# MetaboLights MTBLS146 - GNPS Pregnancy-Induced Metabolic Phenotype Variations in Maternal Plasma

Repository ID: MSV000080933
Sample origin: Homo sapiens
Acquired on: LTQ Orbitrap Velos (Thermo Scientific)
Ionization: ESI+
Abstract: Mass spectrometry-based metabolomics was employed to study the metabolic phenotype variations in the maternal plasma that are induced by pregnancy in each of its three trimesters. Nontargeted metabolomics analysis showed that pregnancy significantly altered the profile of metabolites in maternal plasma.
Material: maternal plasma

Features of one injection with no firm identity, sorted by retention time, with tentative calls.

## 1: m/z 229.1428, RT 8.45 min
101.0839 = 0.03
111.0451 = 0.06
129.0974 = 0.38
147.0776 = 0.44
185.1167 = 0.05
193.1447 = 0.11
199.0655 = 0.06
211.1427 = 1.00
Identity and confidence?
Tentative composition C12H21O4+. This scan alone may not settle the call. Much of the strong signal is not assigned to this ion.

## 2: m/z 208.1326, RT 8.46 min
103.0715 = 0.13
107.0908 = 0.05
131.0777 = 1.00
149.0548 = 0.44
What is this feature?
Tentative composition C12H18NO2+. This scan alone may not settle the call. Much of the strong signal is not assigned to this ion.

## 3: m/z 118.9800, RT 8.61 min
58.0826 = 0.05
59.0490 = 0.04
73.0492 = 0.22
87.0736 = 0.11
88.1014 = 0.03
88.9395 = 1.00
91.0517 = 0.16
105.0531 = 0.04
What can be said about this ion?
Likely inorganic or metal-containing ion. This scan alone may not settle the call.

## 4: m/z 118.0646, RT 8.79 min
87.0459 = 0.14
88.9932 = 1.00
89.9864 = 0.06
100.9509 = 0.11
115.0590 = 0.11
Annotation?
Tentative composition C8H8N+. This scan alone may not settle the call. Much of the strong signal is not assigned to this ion.

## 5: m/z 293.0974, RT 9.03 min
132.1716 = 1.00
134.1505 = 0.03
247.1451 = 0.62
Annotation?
Tentative composition C10H17N2O8+. This ion alone may not settle the call. Much of the strong signal is not assigned to this ion.

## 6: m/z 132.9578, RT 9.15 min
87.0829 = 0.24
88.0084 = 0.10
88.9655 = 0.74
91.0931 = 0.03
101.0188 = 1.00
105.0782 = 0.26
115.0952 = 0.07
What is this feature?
Likely inorganic or metal-containing ion. This scan alone may not settle the call.

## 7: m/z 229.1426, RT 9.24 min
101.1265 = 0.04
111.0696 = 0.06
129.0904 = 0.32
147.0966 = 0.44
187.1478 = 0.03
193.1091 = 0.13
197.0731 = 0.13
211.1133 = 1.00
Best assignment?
Tentative composition C12H21O4+. This scan alone may not settle the call. Much of the strong signal is not assigned to this ion.

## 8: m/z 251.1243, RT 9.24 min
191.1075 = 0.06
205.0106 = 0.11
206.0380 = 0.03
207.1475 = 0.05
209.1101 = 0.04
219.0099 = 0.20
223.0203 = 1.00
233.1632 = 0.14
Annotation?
Tentative composition C12H20NaO4+. This ion alone may not settle the call. Much of the strong signal is not assigned to this ion.
